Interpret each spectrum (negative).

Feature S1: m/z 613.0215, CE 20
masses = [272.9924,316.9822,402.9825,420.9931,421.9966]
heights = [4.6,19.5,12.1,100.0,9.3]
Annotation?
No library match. Ranked ion formulas (unconfirmed): C16H23O21P2- (100% of fragment height). Top candidate: [M-H]- of C16H24O21P2. Under C16H23O21P2-: peaks explained: 402.9825 C10H13O13P2-, 316.9822 C7H11O10P2-, 272.9924 C6H11O8P2-.

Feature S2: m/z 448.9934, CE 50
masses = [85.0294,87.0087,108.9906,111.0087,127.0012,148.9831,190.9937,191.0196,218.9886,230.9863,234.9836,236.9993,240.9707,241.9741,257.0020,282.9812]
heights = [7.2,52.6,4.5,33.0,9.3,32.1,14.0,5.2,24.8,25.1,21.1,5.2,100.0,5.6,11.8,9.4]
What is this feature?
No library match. No formula scored well. Fragments with one fitting formula: 111.0087 C5H3O3-, 87.0087 C3H3O3-, 85.0294 C4H5O2-.

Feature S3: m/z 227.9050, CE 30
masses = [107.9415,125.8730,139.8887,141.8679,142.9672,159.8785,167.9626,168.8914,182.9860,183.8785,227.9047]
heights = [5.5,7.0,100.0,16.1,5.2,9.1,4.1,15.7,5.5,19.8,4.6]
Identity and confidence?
Reads as inorganic or metal-containing ion.

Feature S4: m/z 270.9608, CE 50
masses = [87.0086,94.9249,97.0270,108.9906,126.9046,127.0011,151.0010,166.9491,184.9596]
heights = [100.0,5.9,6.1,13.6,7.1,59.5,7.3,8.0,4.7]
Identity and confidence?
Reads as inorganic or metal-containing ion. This scan alone may not settle the call.

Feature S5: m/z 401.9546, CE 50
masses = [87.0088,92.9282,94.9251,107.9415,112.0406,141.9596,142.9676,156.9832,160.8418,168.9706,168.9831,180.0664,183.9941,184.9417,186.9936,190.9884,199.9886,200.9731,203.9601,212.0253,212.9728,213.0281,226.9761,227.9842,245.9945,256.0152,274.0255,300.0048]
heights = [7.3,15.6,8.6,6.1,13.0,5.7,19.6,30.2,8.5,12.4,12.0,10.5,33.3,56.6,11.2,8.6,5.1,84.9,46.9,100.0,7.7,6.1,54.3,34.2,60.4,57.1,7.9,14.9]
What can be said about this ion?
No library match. No formula scored well. Fragments with one fitting formula: 112.0406 C5H6NO2-, 87.0088 C3H3O3-.

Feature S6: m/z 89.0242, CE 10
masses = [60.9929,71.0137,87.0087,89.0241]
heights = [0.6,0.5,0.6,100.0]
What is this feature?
Best ion formula, uncertain: C3H5O3-. This spectrum alone may not be enough to confirm it.
Ranked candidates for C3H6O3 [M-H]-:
Dihydroxyacetone, O=C(CO)CO (29%)
Lactic acid, CC(O)C(=O)O (8%)
3-hydroxypropionic acid, O=C(O)CCO (4%)
none of these (59%)
Annotated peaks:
60.9929 = CHO3- loss of C2H4
71.0137 = C3H3O2- loss of H2O
89.0241 = precursor

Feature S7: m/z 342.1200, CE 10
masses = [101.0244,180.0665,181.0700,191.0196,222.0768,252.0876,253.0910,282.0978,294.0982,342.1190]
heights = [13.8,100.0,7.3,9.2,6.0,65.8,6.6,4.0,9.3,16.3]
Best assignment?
C15H20NO8-; most likely C15H21NO8 as [M-H]-. No structure assigned.
Ranked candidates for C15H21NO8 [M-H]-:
beta-Glucopyranosyl-O-tyrosine, NC(Cc1ccc(OC2OC(CO)C(O)C(O)C2O)cc1)C(=O)O (6%)
NC(Cc1ccc(O)cc1)C(=O)OCC1(O)OC(CO)C(O)C1O (5%)
none of these (89%)
Annotated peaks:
101.0244 = C4H5O3-
180.0665 = C9H10NO3- loss of C6H10O5
191.0196 = C6H7O7- loss of C9H13NO
222.0768 = C11H12NO4- loss of C4H8O4
252.0876 = C12H14NO5- loss of C3H6O3
282.0978 = C13H16NO6- loss of C2H4O2
294.0982 = C14H16NO6- loss of CH4O2
342.1190 = precursor

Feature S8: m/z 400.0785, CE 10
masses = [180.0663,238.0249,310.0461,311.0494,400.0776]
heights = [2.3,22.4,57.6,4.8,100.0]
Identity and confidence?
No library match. Ranked ion formulas (unconfirmed): C16H16F2N3O5S- (90% of fragment height). Losses from the precursor: C6H10O5 to 238.0249.

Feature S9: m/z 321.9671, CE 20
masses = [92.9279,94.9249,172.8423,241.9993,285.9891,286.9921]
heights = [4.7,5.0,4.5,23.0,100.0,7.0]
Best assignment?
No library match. No formula scored well. Losses from the precursor: HCl to 285.9891, HPO3 to 241.9993.

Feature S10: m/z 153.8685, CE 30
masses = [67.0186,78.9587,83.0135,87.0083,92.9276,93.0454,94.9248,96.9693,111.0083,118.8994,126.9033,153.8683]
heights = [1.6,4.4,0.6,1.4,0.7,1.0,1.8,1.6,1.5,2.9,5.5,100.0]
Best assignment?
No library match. No formula scored well.

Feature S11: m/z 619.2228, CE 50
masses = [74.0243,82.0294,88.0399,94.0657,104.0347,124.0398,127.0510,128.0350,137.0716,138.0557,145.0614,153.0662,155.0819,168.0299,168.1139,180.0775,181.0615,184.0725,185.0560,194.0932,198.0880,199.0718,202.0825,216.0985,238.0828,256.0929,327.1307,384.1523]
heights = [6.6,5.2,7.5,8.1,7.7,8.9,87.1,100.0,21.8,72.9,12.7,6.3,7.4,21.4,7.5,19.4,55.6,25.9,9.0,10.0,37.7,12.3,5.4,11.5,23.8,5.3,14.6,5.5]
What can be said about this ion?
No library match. No formula scored well. Fragments with one fitting formula: 168.1139 C8H14N3O-, 145.0614 C5H9N2O3-, 138.0557 C7H8NO2-, 137.0716 C7H9N2O-, 128.0350 C5H6NO3-, 127.0510 C5H7N2O2-, 104.0347 C3H6NO3-, 94.0657 C6H8N-, 88.0399 C3H6NO2-, 82.0294 C4H4NO-, 74.0243 C2H4NO2-.

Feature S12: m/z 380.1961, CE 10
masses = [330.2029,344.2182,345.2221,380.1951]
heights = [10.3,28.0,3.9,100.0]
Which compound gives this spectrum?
Best ion formula, uncertain: C16H31ClN3O5-.
Annotated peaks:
330.2029 = C15H28N3O5- loss of CH3Cl
344.2182 = C16H30N3O5- loss of HCl
380.1951 = precursor

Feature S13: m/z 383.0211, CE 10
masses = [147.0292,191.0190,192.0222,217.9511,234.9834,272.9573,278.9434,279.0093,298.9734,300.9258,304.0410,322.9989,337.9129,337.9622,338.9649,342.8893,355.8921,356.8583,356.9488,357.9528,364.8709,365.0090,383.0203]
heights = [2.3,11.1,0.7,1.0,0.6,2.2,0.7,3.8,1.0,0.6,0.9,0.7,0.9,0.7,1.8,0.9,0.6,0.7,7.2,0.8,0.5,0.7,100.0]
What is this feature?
Reads as inorganic or metal-containing ion.

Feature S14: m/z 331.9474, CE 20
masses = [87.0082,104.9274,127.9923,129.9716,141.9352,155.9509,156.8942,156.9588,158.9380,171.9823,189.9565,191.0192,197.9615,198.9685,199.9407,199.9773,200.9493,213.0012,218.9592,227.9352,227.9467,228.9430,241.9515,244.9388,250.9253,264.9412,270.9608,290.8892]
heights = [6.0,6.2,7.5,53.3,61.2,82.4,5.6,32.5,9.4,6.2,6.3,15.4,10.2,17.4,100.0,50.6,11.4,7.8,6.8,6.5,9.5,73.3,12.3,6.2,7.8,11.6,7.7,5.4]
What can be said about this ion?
Reads as inorganic or metal-containing ion.

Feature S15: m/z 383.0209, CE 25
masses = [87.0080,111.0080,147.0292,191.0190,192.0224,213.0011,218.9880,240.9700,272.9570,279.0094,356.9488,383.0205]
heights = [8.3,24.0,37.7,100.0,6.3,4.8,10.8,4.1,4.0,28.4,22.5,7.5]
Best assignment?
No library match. No formula scored well. Fragments with one fitting formula: 111.0080 C5H3O3-, 87.0080 C3H3O3-.

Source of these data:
Organism listed for the study: Homo sapiens
Dataset: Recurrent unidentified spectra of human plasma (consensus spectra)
